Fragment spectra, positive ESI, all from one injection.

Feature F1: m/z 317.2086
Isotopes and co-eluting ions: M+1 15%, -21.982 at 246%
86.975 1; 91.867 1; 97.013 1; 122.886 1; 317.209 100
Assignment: Ion formula C18H30NaO3+; adduct and structure open. This ion alone may not settle the call. RT 529 s. Collision energy 40.

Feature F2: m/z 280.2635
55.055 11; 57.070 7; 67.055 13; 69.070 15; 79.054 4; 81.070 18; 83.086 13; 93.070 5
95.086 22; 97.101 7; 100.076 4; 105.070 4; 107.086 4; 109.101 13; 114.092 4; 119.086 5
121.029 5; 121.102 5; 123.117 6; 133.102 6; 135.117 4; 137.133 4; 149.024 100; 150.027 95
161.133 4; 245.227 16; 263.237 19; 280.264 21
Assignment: Ion formula probably C18H34NO+. Much of the strong signal is not assigned to this ion. The spectrum may be mixed. RT 517 s. Collision energy 40.

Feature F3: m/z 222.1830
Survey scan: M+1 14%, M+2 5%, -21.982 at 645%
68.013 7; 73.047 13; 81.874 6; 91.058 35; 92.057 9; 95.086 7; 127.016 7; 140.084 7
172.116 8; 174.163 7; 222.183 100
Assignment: Ion formula C12H25NNaO+; adduct and structure open. This ion alone may not settle the call. RT 521 s. Collision energy 40.

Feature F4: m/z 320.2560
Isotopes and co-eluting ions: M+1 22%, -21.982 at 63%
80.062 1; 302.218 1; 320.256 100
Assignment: Ion formula C18H35NNaO2+; adduct and structure open. This ion alone may not settle the call. Confidence 0.98. RT 519 s. Collision energy 40.

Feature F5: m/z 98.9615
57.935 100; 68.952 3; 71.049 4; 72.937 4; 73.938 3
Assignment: Reads as inorganic or metal-containing ion. Confidence 0.80. RT 523 s. Collision energy 40.

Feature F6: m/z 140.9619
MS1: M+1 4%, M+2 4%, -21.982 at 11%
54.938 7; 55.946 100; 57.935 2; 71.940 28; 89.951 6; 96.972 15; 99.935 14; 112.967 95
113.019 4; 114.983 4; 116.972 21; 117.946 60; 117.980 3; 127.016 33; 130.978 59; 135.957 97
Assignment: Reads as inorganic or metal-containing ion. Confidence 0.80. RT 526 s. Collision energy 40.

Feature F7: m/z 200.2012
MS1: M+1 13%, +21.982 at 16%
50.049 1; 50.050 1; 55.055 1 C4H7+; 57.070 6 C4H9+; 69.070 1 C5H9+; 71.049 1 C4H7O+; 71.086 3 C5H11+; 74.060 3 C3H8NO+
83.086 1 C6H11+; 85.101 1; 88.076 14 C4H10NO+; 95.086 1; 97.101 1 C7H13+; 100.076 1 C5H10NO+; 102.092 8 C5H12NO+ (loss of C7H14); 116.107 2 C6H14NO+ (loss of C6H12)
130.123 1 C7H16NO+ (loss of C5H10); 144.138 1; 200.201 100 C12H26NO+ precursor
Assignment: [M+H]+ of C12H25NO; probably Dodecanamide, CCCCCCCCCCCC(N)=O or a near isomer. Confidence 0.76. RT 520 s. Collision energy 40.
Chance of each structure for C12H25NO [M+H]+: Dodecanamide, CCCCCCCCCCCC(N)=O (0.76); none of these (0.24)

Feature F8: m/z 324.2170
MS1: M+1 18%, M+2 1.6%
62.061 4; 117.865 4; 130.120 4; 149.024 100 C8H5O3+; 154.059 4; 168.168 4; 205.087 16; 234.278 4
302.944 6
Assignment: C18H30NO4+; most likely C18H26O4 as [M+NH4]+. No structure assigned. Class: Benzene and substituted derivatives. This scan alone may not settle the call. Confidence 0.90. RT 517 s. Collision energy 40.

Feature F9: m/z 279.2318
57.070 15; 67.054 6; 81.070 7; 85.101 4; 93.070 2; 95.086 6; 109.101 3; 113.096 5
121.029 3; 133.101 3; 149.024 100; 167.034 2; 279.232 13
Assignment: Ion formula C18H31O2+; adduct and structure open. Much of the strong signal is not assigned to this ion. The spectrum may be mixed. RT 512 s. Collision energy 40.

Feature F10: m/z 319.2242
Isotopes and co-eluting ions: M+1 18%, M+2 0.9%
84.960 2; 100.075 1; 301.214 45 C18H30NaO2+ (loss of H2O); 319.224 100 C18H32NaO3+ precursor
Assignment: Ion formula C18H32NaO3+; adduct and structure open. This scan alone may not settle the call. Confidence 0.90. RT 531 s. Collision energy 40.

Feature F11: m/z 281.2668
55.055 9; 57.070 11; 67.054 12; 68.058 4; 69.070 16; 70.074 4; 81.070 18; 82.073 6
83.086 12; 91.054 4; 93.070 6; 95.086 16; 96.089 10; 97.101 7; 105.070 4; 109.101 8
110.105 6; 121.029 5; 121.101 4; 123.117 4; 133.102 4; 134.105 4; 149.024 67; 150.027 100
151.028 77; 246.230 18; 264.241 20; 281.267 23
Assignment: Ion formula C18H34NO+; adduct and structure open. What was isolated is the M+1 isotope of that ion. The spectrum may be mixed. RT 516 s. Collision energy 40.

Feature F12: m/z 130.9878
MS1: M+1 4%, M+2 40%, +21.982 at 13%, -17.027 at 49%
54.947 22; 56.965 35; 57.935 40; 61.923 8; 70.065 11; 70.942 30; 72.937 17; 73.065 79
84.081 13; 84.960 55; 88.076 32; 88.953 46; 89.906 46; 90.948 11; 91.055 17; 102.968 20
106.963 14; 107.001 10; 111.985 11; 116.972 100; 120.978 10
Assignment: Reads as inorganic or metal-containing ion. Confidence 0.80. RT 524 s. Collision energy 40.

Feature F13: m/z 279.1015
67.054 92 C5H7+; 69.070 8; 79.054 12 C6H7+; 81.070 100 C6H9+; 83.086 5; 93.070 14 C7H9+; 95.086 90; 107.086 9
109.101 32; 121.101 7; 123.117 20; 131.086 6 C10H11+; 135.117 7; 137.133 16; 149.024 41 C8H5O3+; 149.133 5
151.148 7; 167.086 11 C13H11+; 173.133 9; 187.148 5; 191.143 5; 195.081 8 C14H11O+ (loss of C4H4O2); 195.138 6; 209.154 7
223.075 13 C15H11O2+ (loss of C3H4O); 223.170 5; 251.070 12 C16H11O3+ (loss of C2H4); 261.221 5
Assignment: Ion formula probably C18H15O3+. Confidence 0.76. The spectrum may be mixed. RT 532 s. Collision energy 40.

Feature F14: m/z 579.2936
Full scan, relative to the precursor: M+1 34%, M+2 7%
301.141 100 C16H22NaO4+
Assignment: Ion formula probably C32H44NaO8+. This scan alone may not settle the call. Confidence 0.88. RT 517 s. Collision energy 40.

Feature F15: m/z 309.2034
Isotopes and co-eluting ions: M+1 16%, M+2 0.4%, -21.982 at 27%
69.070 1 C5H9+; 111.042 1 C4H8NaO2+; 111.117 1 C8H15+; 221.152 3 C12H22NaO2+ (loss of C4H8O2); 309.203 100 C16H30NaO4+ precursor
Assignment: [M+Na]+ of C16H30O4; best candidate, uncertain: 2,2,4-Trimethyl-1,3-pentadienol diisobutyrate, CC(C)C(=O)OCC(C)(C)C(OC(=O)C(C)C)C(C)C. Confidence 0.60. RT 533 s. Collision energy 40.
Chance of each structure for C16H30O4 [M+Na]+: 2,2,4-Trimethyl-1,3-pentadienol diisobutyrate, CC(C)C(=O)OCC(C)(C)C(OC(=O)C(C)C)C(C)C (0.60); (3-butanoyloxy-2,2,4-trimethylpentyl) butanoate, CCCC(=O)OCC(C)(C)C(OC(=O)CCC)C(C)C (0.06); 2,4,4-trimethylpentane-1,3-diyl bis(2-methylpropanoate), CC(C)C(=O)OCC(C)C(OC(=O)C(C)C)C(C)(C)C (0.06); [2,2,4-trimethyl-3-(2-methylpropanoyloxy)pentyl] butanoate, CCCC(=O)OCC(C)(C)C(OC(=O)C(C)C)C(C)C (0.03); none of these (0.25)

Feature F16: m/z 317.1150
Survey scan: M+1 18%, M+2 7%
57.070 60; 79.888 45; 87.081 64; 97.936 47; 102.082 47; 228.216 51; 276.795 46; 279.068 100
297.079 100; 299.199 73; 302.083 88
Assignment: Ion formula C16H22KO4+; adduct and structure open. This ion alone may not settle the call. RT 517 s. Collision energy 40.

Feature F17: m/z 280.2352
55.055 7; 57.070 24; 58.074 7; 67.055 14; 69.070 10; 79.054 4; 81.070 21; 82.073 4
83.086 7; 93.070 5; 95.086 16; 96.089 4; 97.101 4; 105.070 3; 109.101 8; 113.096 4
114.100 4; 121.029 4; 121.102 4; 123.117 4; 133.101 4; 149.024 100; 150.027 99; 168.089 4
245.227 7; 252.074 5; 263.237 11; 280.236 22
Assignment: Ion formula C18H31O2+; adduct and structure open. What was isolated is the M+1 isotope of that ion. The spectrum may be mixed. RT 513 s. Collision energy 40.

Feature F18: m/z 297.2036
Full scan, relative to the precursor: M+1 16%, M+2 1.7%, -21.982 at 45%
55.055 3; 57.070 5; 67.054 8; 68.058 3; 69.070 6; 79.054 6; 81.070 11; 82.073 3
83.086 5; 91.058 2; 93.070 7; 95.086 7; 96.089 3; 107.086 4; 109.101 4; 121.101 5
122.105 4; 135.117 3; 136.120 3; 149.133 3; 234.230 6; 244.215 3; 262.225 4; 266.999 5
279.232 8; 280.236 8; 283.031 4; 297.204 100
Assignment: No annotation. RT 535 s. Collision energy 40.

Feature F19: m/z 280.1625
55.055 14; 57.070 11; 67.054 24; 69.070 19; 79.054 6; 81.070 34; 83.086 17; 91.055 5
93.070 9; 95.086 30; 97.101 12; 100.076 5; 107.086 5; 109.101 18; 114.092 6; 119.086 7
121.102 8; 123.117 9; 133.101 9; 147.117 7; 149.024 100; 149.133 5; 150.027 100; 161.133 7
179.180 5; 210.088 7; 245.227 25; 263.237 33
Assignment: Ion formula C16H23O4+; adduct and structure open. What was isolated is the M+1 isotope of that ion. Confidence 0.98. The spectrum may be mixed. RT 518 s. Collision energy 40.

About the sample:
Source: Mus musculus
Acquired on: Thermo Q Exactive HF hybrid Orbitrap
This injection: treatment: cold exposure 4 C; material: brown adipose tissue; time: 2 days; method: positive mode, BEH C18; genotype: wild type
Study: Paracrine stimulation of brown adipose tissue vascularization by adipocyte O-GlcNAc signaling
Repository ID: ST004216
